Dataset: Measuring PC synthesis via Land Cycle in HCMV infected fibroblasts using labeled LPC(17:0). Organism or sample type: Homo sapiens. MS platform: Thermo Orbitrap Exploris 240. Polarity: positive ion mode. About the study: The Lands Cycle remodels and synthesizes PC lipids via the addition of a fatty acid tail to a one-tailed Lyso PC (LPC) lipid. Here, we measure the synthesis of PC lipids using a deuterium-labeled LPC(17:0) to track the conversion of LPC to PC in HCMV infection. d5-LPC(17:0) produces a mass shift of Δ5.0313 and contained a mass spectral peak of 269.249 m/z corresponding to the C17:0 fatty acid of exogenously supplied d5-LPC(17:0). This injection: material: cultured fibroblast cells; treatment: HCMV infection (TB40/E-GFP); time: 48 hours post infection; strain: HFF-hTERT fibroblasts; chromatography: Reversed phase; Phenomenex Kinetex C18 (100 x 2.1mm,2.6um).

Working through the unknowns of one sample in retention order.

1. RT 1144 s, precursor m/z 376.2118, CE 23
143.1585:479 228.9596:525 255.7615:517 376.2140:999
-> Tentative composition C21H30NO5+. A better scan would help confirm this. Much of the strong signal is not assigned to this ion.

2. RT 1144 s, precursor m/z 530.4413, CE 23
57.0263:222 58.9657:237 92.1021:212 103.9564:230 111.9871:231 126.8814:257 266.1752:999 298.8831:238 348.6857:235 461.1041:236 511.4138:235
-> Tentative composition C30H60NO6+. A better scan would help confirm this. Much of the strong signal is not assigned to this ion.

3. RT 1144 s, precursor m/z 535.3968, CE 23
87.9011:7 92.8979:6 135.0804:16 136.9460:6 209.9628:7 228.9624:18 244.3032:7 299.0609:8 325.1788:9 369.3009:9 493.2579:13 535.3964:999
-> Tentative composition C30H56NaO6+. Another ion of the same compound would help confirm this.
